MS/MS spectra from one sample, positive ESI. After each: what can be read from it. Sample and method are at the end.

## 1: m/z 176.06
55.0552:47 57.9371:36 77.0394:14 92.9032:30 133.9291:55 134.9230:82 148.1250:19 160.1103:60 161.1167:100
Likely inorganic or metal-containing ion. This scan alone may not settle the call. Elutes at 16.0 min.

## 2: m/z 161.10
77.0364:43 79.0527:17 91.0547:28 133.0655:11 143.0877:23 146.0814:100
Unknown. Elutes at 16.1 min.

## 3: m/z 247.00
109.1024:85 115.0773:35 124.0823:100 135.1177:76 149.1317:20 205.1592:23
Likely inorganic or metal-containing ion. This scan alone may not settle the call. Elutes at 16.0 min.

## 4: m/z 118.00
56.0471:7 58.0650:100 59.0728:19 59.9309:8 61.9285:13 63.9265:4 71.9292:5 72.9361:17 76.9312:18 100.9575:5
Likely inorganic or metal-containing ion. This scan alone may not settle the call. Elutes at 16.1 min.

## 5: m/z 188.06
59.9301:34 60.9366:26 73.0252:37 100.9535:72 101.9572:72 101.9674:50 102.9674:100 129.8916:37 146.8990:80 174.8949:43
Likely inorganic or metal-containing ion. Elutes at 16.0 min.

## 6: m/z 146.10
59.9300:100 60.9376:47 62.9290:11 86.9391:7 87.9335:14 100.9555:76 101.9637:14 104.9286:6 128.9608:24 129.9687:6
Likely inorganic or metal-containing ion. Elutes at 16.1 min.

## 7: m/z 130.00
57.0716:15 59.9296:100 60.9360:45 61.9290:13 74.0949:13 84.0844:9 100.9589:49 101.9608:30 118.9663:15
Likely inorganic or metal-containing ion. Elutes at 16.1 min.

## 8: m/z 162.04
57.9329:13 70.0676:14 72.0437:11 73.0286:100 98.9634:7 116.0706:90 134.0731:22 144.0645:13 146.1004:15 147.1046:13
Not annotated. Elutes at 16.0 min.

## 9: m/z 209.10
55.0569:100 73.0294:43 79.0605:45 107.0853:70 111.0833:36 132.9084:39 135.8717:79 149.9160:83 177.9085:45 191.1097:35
Likely inorganic or metal-containing ion. This scan alone may not settle the call. Elutes at 16.1 min.

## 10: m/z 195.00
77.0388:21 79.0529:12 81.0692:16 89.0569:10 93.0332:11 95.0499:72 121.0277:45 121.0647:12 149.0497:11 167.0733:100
Unknown. Elutes at 16.1 min.

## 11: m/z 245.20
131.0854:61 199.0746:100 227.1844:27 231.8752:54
Likely inorganic or metal-containing ion. This scan alone may not settle the call. Elutes at 16.0 min.

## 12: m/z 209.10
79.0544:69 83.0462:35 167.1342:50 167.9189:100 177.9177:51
Likely inorganic or metal-containing ion. This scan alone may not settle the call. Elutes at 16.0 min.

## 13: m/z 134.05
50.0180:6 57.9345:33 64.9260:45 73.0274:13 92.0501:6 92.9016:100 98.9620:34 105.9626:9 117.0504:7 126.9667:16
Likely inorganic or metal-containing ion. Elutes at 16.0 min.

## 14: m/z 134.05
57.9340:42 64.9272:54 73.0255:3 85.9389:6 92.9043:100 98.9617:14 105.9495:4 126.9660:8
Likely inorganic or metal-containing ion. Elutes at 16.0 min.

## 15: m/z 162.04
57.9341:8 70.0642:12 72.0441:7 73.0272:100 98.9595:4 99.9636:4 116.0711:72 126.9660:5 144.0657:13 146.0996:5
Unassigned. Elutes at 16.1 min.

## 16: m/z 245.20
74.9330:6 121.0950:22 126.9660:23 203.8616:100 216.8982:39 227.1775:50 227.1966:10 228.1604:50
Likely inorganic or metal-containing ion. This scan alone may not settle the call. Elutes at 16.0 min.

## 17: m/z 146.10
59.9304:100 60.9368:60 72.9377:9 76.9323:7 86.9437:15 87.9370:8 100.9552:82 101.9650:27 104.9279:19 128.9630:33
Likely inorganic or metal-containing ion. Elutes at 16.0 min.

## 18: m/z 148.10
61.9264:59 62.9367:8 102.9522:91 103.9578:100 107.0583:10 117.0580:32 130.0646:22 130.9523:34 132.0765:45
Likely inorganic or metal-containing ion. Elutes at 16.1 min.

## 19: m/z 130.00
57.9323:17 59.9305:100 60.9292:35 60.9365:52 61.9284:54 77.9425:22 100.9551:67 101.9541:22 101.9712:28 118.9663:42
Likely inorganic or metal-containing ion. Elutes at 16.0 min.

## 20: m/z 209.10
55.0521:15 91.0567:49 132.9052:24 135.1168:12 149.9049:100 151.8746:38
Likely inorganic or metal-containing ion. This scan alone may not settle the call. Elutes at 16.0 min.

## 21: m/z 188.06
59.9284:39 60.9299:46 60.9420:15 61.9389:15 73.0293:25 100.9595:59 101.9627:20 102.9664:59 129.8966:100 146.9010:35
Likely inorganic or metal-containing ion. Elutes at 16.0 min.

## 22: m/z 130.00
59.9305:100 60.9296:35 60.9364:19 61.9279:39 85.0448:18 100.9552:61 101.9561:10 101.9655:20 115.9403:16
Likely inorganic or metal-containing ion. Elutes at 16.0 min.

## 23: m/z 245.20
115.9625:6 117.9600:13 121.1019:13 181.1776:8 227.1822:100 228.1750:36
Likely inorganic or metal-containing ion. This scan alone may not settle the call. Elutes at 16.1 min.

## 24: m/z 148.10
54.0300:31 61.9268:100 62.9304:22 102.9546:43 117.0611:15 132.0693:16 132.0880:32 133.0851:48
Likely inorganic or metal-containing ion. This scan alone may not settle the call. Elutes at 16.0 min.

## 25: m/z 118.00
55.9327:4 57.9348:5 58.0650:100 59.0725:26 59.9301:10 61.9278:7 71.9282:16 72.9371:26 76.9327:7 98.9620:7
Likely inorganic or metal-containing ion. This scan alone may not settle the call. Elutes at 16.0 min.

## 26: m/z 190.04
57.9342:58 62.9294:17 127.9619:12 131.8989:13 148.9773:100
Likely inorganic or metal-containing ion. This scan alone may not settle the call. Elutes at 16.0 min.

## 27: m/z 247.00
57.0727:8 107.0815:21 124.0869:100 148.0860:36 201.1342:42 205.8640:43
Likely inorganic or metal-containing ion. This scan alone may not settle the call. Elutes at 16.0 min.

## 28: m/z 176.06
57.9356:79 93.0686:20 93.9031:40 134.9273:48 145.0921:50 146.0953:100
Likely inorganic or metal-containing ion. This scan alone may not settle the call. Elutes at 16.0 min.

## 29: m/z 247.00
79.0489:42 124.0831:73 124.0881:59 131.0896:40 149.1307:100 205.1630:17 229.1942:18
Likely inorganic or metal-containing ion. This scan alone may not settle the call. Elutes at 16.1 min.

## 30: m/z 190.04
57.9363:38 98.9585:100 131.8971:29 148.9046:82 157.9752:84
Likely inorganic or metal-containing ion. This scan alone may not settle the call. Elutes at 16.0 min.

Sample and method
Source: Mus musculus
Instrument: ABI Sciex 5600 TripleTOF
Treatment: untreated control
Genotype: wild type
Material: serum
Sample: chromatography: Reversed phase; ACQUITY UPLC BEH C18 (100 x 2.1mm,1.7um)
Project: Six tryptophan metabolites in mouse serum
